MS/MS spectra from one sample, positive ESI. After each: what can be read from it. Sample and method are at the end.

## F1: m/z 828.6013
81.0705	3
83.0861	3
87.0446	4	C4H7O2+
89.0602	26	C4H9O2+
95.0860	3
103.0758	21	C5H11O2+
133.0860	16
147.0471	2
147.1015	5	C7H15O3+
155.0702	5
177.1121	4	C8H17O4+
309.2785	100	C20H37O2+
310.2819	24
353.3040	3
Assignment: [M+NH4]+ of C42H82O14; a weak lead is CCCCCCCCC=CCCCCCCCC(=O)OCCOCCOCCOCCOCCOCCOCCOCCOCCOCCOCCOCCO or something close to it. (p = 0.66). Eluted at 8.1 min.
Possible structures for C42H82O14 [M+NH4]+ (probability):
  66% CCCCCCCCC=CCCCCCCCC(=O)OCCOCCOCCOCCOCCOCCOCCOCCOCCOCCOCCOCCO
  34% something else

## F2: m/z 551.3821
89.0601	4
103.0757	12	C5H11O2+
123.0797	6
124.0841	3
147.1013	3
387.2995	3
405.3114	5
406.3143	3
407.3029	26
408.3067	8
451.2928	82	C26H40N2NaO3+
452.2962	28
453.2981	3
551.3818	100	C32H52N2NaO4+ (precursor)
Assignment: Best ion formula, uncertain: C32H52N2NaO4+. Another ion of the same compound would help confirm this. (p = 0.74). Eluted at 8.2 min.

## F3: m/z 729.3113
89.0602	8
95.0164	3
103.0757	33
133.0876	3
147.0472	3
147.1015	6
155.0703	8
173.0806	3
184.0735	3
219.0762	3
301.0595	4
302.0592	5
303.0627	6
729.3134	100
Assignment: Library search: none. Formula: undetermined. Small ions: 89.0602 C4H9O2+. Often a marker: 89.0602 (polyethylene glycol unit); isomers are possible. Eluted at 7.7 min.

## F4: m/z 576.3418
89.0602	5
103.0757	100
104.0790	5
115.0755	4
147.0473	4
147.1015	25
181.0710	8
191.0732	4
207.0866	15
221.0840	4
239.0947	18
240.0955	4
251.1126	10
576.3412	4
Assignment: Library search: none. Ranked ion formulas (unconfirmed): C28H50NO11+ 0.20. Eluted at 7.8 min.

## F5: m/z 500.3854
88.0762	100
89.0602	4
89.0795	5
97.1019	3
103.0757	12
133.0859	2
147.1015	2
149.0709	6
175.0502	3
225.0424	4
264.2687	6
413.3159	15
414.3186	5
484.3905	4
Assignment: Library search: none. Ranked ion formulas (unconfirmed): C30H50N3O3+ 0.11. Small ions: 88.0762 C4H10NO+. Eluted at 8.2 min.

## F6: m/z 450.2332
83.0496	5	C5H7O+
103.0757	3
111.0443	12	C6H7O2+
127.0755	4	C7H11O2+
129.0546	3
155.0702	100
156.0735	10
173.0807	23
217.1068	16	C10H17O5+
389.1802	11	C18H29O9+ loss of C2H7NO
390.1835	3
433.2065	77	C20H33O10+ loss of NH3
434.2099	23
435.2126	3
Assignment: Likely 1,4,7,14,17,20-hexaoxacyclohexacosane-8,13,21,26-tetrone, O=C1CCCCC(=O)OCCOCCOC(=O)CCCCC(=O)OCCOCCO1 (C20H32O10, [M+NH4]+). Class: Carboxylic acids and derivatives. (p = 0.74). Eluted at 7.8 min.
Possible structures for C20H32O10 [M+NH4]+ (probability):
  74% 1,4,7,14,17,20-hexaoxacyclohexacosane-8,13,21,26-tetrone, O=C1CCCCC(=O)OCCOCCOC(=O)CCCCC(=O)OCCOCCO1
  26% something else

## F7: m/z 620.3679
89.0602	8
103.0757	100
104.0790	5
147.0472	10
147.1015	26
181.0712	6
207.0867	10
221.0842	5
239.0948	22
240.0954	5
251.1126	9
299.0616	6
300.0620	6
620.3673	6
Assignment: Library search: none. Ranked ion formulas (unconfirmed): C30H54NO12+ 0.15. Small ions: 89.0602 C4H9O2+. Eluted at 7.8 min.

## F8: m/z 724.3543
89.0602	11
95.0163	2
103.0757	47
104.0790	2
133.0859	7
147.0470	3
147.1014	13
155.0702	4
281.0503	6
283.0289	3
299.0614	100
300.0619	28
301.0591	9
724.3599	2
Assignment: Reads as siloxane background ion. (p = 0.95). Eluted at 7.8 min.

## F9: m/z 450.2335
83.0498	5	C5H7O+
103.0758	4
111.0443	11	C6H7O2+
127.0756	3
129.0548	4
155.0702	100
156.0737	9
173.0808	23
217.1070	17	C10H17O5+
261.1331	3
389.1806	12	C18H29O9+ loss of C2H7NO
433.2068	80	C20H33O10+ loss of NH3
434.2101	24
435.2116	3
Assignment: Likely 1,4,7,14,17,20-hexaoxacyclohexacosane-8,13,21,26-tetrone, O=C1CCCCC(=O)OCCOCCOC(=O)CCCCC(=O)OCCOCCO1 (C20H32O10, [M+NH4]+). Class: Carboxylic acids and derivatives. (p = 0.74). Eluted at 8.3 min.
Possible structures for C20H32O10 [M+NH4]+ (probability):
  74% 1,4,7,14,17,20-hexaoxacyclohexacosane-8,13,21,26-tetrone, O=C1CCCCC(=O)OCCOCCOC(=O)CCCCC(=O)OCCOCCO1
  26% something else

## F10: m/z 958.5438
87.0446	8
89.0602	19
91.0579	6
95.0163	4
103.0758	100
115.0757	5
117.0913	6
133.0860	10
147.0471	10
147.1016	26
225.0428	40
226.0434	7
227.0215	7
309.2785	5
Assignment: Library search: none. Formula: undetermined. Small ions: 89.0602 C4H9O2+, 87.0446 C4H7O2+. Often a marker: 89.0602 (polyethylene glycol unit); isomers are possible. Eluted at 8.3 min.

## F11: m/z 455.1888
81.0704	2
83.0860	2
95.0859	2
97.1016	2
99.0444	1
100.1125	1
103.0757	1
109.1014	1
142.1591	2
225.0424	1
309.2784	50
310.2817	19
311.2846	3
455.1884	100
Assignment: The ion is C20H32NaO10+. Another ion of the same compound would help confirm this. Eluted at 7.7 min.

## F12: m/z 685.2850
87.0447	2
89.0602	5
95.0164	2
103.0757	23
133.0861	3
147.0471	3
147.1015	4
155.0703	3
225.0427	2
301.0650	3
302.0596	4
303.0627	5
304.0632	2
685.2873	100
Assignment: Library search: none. Formula: undetermined. Small ions: 89.0602 C4H9O2+, 87.0447 C4H7O2+. Often a marker: 89.0602 (polyethylene glycol unit); isomers are possible. Eluted at 7.7 min.

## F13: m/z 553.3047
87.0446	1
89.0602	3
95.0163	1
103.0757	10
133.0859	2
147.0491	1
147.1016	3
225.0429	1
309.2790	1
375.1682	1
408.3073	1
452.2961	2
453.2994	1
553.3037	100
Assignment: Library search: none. Formula: undetermined. Small ions: 89.0602 C4H9O2+, 87.0446 C4H7O2+. Often a marker: 89.0602 (polyethylene glycol unit); isomers are possible. Eluted at 8.1 min.

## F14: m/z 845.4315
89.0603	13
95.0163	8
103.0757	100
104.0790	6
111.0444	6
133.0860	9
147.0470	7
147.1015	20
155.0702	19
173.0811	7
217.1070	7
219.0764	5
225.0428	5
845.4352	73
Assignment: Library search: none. Formula: undetermined. Small ions: 89.0603 C4H9O2+. Eluted at 8.2 min.

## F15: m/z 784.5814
83.0861	3
87.0446	5	C4H7O2+
89.0602	25	C4H9O2+
95.0163	4
95.0860	2
103.0757	44	C5H11O2+
133.0860	16
147.0470	4
147.1015	10	C7H15O3+
155.0701	6
177.1122	4
225.0430	3
309.2785	100	C20H37O2+
310.2819	23
Assignment: C40H82NO13+; most likely C40H78O13 as [M+NH4]+. No structure assigned. (p = 0.80). Eluted at 8.1 min.
Possible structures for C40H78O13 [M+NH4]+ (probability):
  11% CCCCCCCCC=CCCCCCCCC(=O)OCCOCCOCCOCCOCCOCCOCCOCCOCCOCCOCCO (in silico)
  89% something else

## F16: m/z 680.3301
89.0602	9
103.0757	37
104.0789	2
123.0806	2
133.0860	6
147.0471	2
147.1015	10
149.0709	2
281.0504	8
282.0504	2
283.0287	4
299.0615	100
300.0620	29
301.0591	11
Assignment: Reads as siloxane background ion. (p = 0.95). Eluted at 7.8 min.

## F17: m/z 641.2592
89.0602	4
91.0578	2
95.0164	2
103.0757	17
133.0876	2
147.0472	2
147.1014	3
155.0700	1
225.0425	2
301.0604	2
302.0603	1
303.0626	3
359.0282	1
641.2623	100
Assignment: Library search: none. Formula: undetermined. Small ions: 89.0602 C4H9O2+. Often a marker: 89.0602 (polyethylene glycol unit); isomers are possible. Eluted at 7.8 min.

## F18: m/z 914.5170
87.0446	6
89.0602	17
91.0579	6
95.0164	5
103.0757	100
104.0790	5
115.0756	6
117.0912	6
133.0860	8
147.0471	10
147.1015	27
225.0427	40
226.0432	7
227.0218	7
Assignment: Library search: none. Formula: undetermined. Small ions: 89.0602 C4H9O2+, 87.0446 C4H7O2+. Often a marker: 89.0602 (polyethylene glycol unit); isomers are possible. Eluted at 8.3 min.

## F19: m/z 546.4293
83.0861	16	C6H11+
89.0602	11
95.0860	11	C7H11+
103.0757	17	C5H11O2+
123.0806	100	C8H11O+
149.0709	36	C8H9N2O+
167.0815	68	C8H11N2O2+
297.1230	41
413.3161	11	C26H41N2O2+
419.1963	27
429.3109	47	C26H41N2O3+
430.3142	17
431.3259	23	C26H43N2O3+
471.3575	15	C29H47N2O3+ loss of C3H9NO
Assignment: Best ion formula, uncertain: C32H56N3O4+. (p = 0.75). Eluted at 8.2 min.

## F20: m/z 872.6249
81.0705	3
83.0860	3
87.0445	5	C4H7O2+
89.0602	28	C4H9O2+
95.0860	2
103.0757	24	C5H11O2+
111.0443	2
133.0860	18
147.1016	5	C7H15O3+
155.0701	7
177.1120	5	C8H17O4+
309.2784	100	C20H37O2+
310.2817	23
353.3049	2
Assignment: C44H90NO15+; most likely C44H86O15 as [M+NH4]+. No structure assigned. (p = 0.83). Eluted at 8.1 min.
Possible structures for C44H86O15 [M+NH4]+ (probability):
  21% CCCCCCCCC=CCCCCCCCC(=O)OCCOCCOCCOCCOCCOCCOCCOCCOCCOCCOCCOCCOCCO (in silico)
  79% something else

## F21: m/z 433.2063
83.0497	7	C5H7O+
101.0601	2
103.0757	2
111.0443	17	C6H7O2+
113.0599	2
127.0754	5	C7H11O2+
129.0547	3
155.0702	100
156.0735	11
173.0808	21
217.1069	15	C10H17O5+
261.1332	2
389.1802	8	C18H29O9+ loss of C2H4O
433.2066	29	C20H33O10+ (precursor)
Assignment: [M+H]+ of C20H32O10; best candidate, uncertain: 1,4,7,14,17,20-hexaoxacyclohexacosane-8,13,21,26-tetrone, O=C1CCCCC(=O)OCCOCCOC(=O)CCCCC(=O)OCCOCCO1. Class: Carboxylic acids and derivatives. (p = 0.67). Eluted at 7.9 min.
Possible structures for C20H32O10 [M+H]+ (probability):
  67% 1,4,7,14,17,20-hexaoxacyclohexacosane-8,13,21,26-tetrone, O=C1CCCCC(=O)OCCOCCOC(=O)CCCCC(=O)OCCOCCO1
  33% something else

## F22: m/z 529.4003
81.0705	7	C6H9+
83.0861	15	C6H11+
95.0860	11	C7H11+
103.0757	10	C5H11O2+
109.1014	7	C8H13+
123.0806	100	C8H11O+
149.0709	22	C8H9N2O+
167.0815	62	C8H11N2O2+
168.0851	7
297.1231	36
385.3210	8	C25H41N2O+
419.1960	12
429.3109	37	C26H41N2O3+
430.3142	15
Assignment: Best ion formula, uncertain: C32H53N2O4+. (p = 0.89). Eluted at 8.2 min.

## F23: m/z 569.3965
89.0602	4
91.0579	1
95.0165	2
103.0757	16	C5H11O2+
133.0859	2
147.0472	2
147.1015	3	C7H15O3+
157.0838	1	C6H14NaO3+
309.2844	1
409.3182	3
410.3214	1
453.3085	9	C26H42N2NaO3+
454.3116	3
569.3958	100	C32H54N2NaO5+ (precursor)
Assignment: Best ion formula, uncertain: C32H54N2NaO5+. Another ion of the same compound would help confirm this. (p = 0.80). Eluted at 8.3 min.

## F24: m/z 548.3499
95.0860	2
103.0757	4	C5H11O2+
123.0806	100	C8H11O+
124.0838	9
149.0708	2
167.0815	1
297.1231	34	C17H17N2O3+
298.1263	7
419.1962	21	C25H27N2O4+
420.1995	7
431.3261	2
432.3293	1
475.2589	5	C29H35N2O4+ loss of C4H11N
476.2621	2
Assignment: Best ion formula, uncertain: C33H46N3O4+. (p = 0.50). Eluted at 8.1 min.

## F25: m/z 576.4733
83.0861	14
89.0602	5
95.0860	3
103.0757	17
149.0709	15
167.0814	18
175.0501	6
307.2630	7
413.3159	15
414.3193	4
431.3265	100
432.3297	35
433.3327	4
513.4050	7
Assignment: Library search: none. Formula: undetermined. Small ions: 89.0602 C4H9O2+, 83.0861 C6H11+. Eluted at 8.3 min.

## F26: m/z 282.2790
81.0704	40	C6H9+
83.0861	66	C6H11+
95.0860	46	C7H11+
97.1016	67	C7H13+
109.1015	29	C8H13+
111.0807	21	C7H11O+
111.1171	32	C8H15+
114.0916	22	C6H12NO+
121.1013	32	C9H13+
135.1168	37	C10H15+
149.1324	28	C11H17+
247.2417	47	C18H31+ loss of H2O + NH3
265.2523	40	C18H33O+ loss of NH3
282.2788	100	C18H36NO+ (precursor)
Assignment: Tentatively the lipid FA 18:1 amide (C18H35NO, [M+H]+). (p = 0.52). Eluted at 7.9 min.

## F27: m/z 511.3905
81.0705	16	C6H9+
83.0860	30	C6H11+
89.0602	21
95.0860	17	C7H11+
103.0757	86	C5H11O2+
123.0918	22	C7H11N2+
133.0860	14
147.1034	22	C7H15O3+
149.0709	42	C8H9N2O+
167.0815	100	C8H11N2O2+
385.3206	12	C25H41N2O+
413.2768	13	C25H37N2O3+ loss of C7H14
429.3109	46	C26H41N2O3+ loss of C6H10
430.3146	17
Assignment: Best ion formula, uncertain: C32H51N2O3+. Another ion of the same compound would help confirm this. (p = 0.86). Eluted at 8.2 min.

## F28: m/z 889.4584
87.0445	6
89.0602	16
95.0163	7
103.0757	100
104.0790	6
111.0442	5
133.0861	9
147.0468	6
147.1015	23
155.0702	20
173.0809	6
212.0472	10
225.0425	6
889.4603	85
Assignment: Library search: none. Formula: undetermined. Small ions: 89.0602 C4H9O2+, 87.0445 C4H7O2+. Often a marker: 89.0602 (polyethylene glycol unit); isomers are possible. Eluted at 8.1 min.

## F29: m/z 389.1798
83.0497	9	C5H7O+
103.0758	11	C5H11O2+
111.0443	17	C6H7O2+
123.0917	9
127.0755	5	C7H11O2+
129.0547	6	C6H9O3+
149.0233	62	C8H5O3+
155.0702	100
156.0737	11
167.0339	7	C8H7O4+
173.0808	32
217.1069	17	C10H17O5+
225.0427	8
389.1802	39	C18H29O9+ (precursor)
Assignment: [M+H]+ of C18H28O9; best candidate, uncertain: 1,4,7,14,17-pentaoxacyclotricosane-8,13,18,23-tetrone, O=C1CCCCC(=O)OCCOC(=O)CCCCC(=O)OCCOCCO1. (p = 0.64). Eluted at 8.1 min.
Possible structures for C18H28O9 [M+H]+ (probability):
  64% 1,4,7,14,17-pentaoxacyclotricosane-8,13,18,23-tetrone, O=C1CCCCC(=O)OCCOC(=O)CCCCC(=O)OCCOCCO1
  36% something else

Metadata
Organism: Homo sapiens
Instrument: Q Exactive
Study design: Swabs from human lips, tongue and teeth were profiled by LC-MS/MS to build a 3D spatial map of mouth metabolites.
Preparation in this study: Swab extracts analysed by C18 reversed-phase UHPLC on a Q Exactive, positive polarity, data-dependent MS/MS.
Method: C18 RP-UHPLC, Q Exactive, positive mode
Material: mouth swab
Dataset: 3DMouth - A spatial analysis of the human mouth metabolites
